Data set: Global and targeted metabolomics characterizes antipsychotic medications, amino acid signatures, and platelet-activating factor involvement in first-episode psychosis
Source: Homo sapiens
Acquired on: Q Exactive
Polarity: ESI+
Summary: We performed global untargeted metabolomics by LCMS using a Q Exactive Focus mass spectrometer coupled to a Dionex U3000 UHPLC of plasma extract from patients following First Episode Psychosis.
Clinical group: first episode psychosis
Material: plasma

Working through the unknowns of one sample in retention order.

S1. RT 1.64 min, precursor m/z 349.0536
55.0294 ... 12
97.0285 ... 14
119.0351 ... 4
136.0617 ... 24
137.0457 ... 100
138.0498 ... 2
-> Tentatively Inosine-5'-monophosphate, O=c1nc[nH]c2c1ncn2C1OC(COP(=O)(O)O)C(O)C1O (C10H13N4O8P, [M+H]+). Likely class: Purine nucleotides. Estimated probability 0.67.
Ranked candidates for C10H13N4O8P [M+H]+: Inosine-5'-monophosphate, O=c1nc[nH]c2c1ncn2C1OC(COP(=O)(O)O)C(O)C1O 67%; not listed 33%

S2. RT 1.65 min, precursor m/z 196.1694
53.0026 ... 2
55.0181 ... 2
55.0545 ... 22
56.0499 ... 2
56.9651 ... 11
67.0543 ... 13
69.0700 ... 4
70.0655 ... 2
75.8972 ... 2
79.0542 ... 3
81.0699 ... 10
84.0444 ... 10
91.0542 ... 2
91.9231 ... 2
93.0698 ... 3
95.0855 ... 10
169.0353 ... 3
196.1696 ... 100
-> Likely formula C12H21NO ([M+H]+, ion C12H22NO+). Estimated probability 0.82.

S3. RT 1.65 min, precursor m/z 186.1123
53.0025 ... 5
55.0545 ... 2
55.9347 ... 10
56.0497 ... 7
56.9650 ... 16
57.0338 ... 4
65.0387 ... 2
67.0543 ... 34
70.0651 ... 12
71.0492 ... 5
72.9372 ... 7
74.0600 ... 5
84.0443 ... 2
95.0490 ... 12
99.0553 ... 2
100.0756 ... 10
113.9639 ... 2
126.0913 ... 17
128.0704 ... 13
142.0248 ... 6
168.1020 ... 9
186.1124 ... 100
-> Likely formula C9H15NO3 ([M+H]+, ion C9H16NO3+). A better scan would help confirm this. Estimated probability 0.74.

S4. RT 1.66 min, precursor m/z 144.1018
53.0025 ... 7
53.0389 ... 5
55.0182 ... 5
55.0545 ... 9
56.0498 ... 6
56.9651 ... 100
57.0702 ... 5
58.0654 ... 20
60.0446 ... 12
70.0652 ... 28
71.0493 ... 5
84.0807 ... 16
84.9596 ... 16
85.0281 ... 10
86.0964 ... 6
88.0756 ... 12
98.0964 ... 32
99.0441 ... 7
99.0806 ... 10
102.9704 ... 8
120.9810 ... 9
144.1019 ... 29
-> Best ion formula, uncertain: C7H14NO2+. Estimated probability 0.54.

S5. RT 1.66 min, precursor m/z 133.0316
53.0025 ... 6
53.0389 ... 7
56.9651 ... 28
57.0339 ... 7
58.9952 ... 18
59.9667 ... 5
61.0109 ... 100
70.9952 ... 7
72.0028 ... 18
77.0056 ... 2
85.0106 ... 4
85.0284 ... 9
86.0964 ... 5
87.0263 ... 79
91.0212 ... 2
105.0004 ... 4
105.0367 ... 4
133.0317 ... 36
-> Likely formula C5H8O2S ([M+H]+, ion C5H9O2S+). A better scan would help confirm this. Estimated probability 0.87.
Ranked candidates for C5H8O2S [M+H]+: 3-methylsulfanyloxolan-2-one, CSC1CCOC1=O 38%; not listed 62%

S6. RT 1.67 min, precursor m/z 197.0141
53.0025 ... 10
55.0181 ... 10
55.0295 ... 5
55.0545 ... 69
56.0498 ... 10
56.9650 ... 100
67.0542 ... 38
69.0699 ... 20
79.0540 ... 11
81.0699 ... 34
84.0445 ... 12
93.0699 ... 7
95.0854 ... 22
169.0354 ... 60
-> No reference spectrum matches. No formula scored well. Small ions: 55.0295 C2H3N2+.

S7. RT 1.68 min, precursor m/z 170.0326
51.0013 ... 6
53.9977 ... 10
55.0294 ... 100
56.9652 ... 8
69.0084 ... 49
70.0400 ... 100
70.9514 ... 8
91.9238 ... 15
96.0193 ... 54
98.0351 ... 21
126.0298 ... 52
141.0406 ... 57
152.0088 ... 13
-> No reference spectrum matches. No formula scored well. Small ions: 98.0351 C3H4N3O+, 96.0193 C3H2N3O+, 70.0400 C2H4N3+, 69.0084 C2HN2O+, 55.0294 C2H3N2+.

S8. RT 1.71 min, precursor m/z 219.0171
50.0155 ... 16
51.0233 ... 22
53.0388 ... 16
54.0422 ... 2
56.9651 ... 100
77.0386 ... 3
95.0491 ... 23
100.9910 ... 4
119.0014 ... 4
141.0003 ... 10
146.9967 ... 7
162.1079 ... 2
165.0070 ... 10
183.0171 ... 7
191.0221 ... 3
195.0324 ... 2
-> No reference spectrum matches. No formula scored well. Neutral losses: C6H10O5 to 56.9651. Small ions: 53.0388 C4H5+, 51.0233 C4H3+.

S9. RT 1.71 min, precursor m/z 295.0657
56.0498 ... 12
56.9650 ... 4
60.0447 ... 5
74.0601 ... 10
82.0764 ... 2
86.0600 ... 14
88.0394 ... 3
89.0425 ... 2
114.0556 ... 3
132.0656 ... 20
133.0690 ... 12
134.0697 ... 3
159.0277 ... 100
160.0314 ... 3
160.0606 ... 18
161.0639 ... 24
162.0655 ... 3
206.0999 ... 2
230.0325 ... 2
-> Best ion formula, uncertain: C10H8N8NaO2+. Estimated probability 0.52.

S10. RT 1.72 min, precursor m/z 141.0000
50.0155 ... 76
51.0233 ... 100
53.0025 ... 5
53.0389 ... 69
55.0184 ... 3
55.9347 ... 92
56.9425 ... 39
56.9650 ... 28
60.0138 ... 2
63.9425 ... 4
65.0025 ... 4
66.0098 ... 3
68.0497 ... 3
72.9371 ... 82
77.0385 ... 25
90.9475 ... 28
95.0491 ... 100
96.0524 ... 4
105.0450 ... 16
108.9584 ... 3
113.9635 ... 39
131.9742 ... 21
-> Ion formula C6H5O2S+; adduct and structure open. Some main peaks are unassigned, so the spectrum may be mixed.

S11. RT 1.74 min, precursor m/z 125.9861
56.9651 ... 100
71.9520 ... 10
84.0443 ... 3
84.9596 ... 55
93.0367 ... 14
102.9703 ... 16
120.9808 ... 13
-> Likely inorganic or metal-containing ion. Estimated probability 0.80.

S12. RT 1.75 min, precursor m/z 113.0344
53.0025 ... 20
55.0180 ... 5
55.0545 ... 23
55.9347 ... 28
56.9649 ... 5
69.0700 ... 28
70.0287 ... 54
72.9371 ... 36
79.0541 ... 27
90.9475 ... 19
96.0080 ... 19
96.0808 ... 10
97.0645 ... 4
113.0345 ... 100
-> Likely Uracil, O=c1cc[nH]c(=O)[nH]1 (C4H4N2O2, [M+H]+).

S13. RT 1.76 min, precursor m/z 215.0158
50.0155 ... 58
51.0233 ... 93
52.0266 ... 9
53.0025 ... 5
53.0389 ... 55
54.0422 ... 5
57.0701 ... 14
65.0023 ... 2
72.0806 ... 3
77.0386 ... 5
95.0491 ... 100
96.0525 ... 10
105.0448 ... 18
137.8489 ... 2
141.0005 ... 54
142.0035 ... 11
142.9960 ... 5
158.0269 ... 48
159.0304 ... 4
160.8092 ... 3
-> Best ion formula, uncertain: C6H8NaO7+. Another ion of the same compound would help confirm this. Estimated probability 0.73.

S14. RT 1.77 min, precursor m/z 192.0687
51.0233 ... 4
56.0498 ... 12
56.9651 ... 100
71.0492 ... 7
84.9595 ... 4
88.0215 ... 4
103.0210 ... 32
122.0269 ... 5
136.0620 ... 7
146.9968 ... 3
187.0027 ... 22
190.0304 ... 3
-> Likely formula C7H13NO3S ([M+H]+, ion C7H14NO3S+). Some main peaks are unassigned, so the spectrum may be mixed.

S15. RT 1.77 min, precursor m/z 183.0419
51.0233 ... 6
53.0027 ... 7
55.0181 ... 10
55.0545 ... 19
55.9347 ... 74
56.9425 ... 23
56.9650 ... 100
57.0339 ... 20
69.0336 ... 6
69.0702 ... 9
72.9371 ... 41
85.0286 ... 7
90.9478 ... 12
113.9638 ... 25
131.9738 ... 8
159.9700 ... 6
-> Probably not a sample metabolite as such: iron adduct ion, FeC3H15N2O3+. Estimated probability 0.77.

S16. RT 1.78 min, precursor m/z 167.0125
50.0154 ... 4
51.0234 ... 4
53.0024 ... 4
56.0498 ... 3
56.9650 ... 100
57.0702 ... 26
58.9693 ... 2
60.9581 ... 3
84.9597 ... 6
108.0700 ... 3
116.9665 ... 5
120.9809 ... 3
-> Likely inorganic or metal-containing ion. Estimated probability 0.80.

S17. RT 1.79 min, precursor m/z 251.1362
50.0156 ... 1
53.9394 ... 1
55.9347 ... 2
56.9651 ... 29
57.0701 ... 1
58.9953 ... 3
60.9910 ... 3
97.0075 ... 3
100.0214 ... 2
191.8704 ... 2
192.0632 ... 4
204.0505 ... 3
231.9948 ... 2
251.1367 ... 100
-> Ion formula C11H20N2NaO3+; adduct and structure open. Another ion of the same compound would help confirm this.

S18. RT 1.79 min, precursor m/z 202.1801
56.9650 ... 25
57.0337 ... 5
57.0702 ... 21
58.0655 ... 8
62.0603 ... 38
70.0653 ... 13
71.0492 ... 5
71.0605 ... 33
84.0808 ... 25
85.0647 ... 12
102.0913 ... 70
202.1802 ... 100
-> Tentatively 4-Hydroxy-1-(2-hydroxyethyl)-2,2,6,6-tetramethylpiperidine, CC1(C)CC(O)CC(C)(C)N1CCO (C11H23NO2, [M+H]+). Estimated probability 0.67.
Ranked candidates for C11H23NO2 [M+H]+: 4-Hydroxy-1-(2-hydroxyethyl)-2,2,6,6-tetramethylpiperidine, CC1(C)CC(O)CC(C)(C)N1CCO 67%; 1-(1-hydroxyethyl)-2,2,6,6-tetramethylpiperidin-4-ol, CC(O)N1C(C)(C)CC(O)CC1(C)C 11%; 1-ethoxy-2,2,6,6-tetramethylpiperidin-4-ol, CCON1C(C)(C)CC(O)CC1(C)C 4%; not listed 18%

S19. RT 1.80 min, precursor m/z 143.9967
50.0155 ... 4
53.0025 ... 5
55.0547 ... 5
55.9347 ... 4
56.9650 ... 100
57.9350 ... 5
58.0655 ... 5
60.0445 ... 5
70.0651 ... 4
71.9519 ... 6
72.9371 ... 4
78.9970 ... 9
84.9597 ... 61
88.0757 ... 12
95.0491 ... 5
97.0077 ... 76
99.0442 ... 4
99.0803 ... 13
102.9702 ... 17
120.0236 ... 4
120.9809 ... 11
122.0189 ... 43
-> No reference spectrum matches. No formula scored well.

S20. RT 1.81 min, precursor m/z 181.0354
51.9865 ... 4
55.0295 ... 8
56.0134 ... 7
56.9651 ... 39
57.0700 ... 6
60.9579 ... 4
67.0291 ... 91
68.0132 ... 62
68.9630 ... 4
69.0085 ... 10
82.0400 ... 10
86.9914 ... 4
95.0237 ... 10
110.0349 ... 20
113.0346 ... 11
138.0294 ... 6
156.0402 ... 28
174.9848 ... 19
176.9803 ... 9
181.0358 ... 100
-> Likely formula C6H4N4O3 ([M+H]+, ion C6H5N4O3+). Estimated probability 0.85.
Ranked candidates for C6H4N4O3 [M+H]+: Violapterin, Oc1cnc2c(O)nc(O)nc2n1 24%; O=c1cnc2[nH]c(=O)[nH]c(=O)c2[nH]1 6%; 3-methylpurine-2,6,8-trione, Cn1c(=O)[nH]c(=O)c2c1=NC(=O)N=2 3%; not listed 67%

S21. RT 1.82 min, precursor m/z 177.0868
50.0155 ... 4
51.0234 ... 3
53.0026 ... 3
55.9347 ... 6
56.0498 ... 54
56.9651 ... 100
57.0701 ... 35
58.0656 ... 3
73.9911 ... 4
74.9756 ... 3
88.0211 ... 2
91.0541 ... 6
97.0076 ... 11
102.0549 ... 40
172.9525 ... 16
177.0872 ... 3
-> Best ion formula, uncertain: C6H13N2O4+. Likely class: Carboxylic acids and derivatives. Estimated probability 0.72.

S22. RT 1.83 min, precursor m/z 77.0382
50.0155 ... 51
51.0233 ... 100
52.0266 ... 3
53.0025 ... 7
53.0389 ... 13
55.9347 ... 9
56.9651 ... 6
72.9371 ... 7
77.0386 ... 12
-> Best ion formula, uncertain: C6H5+. Estimated probability 0.67.
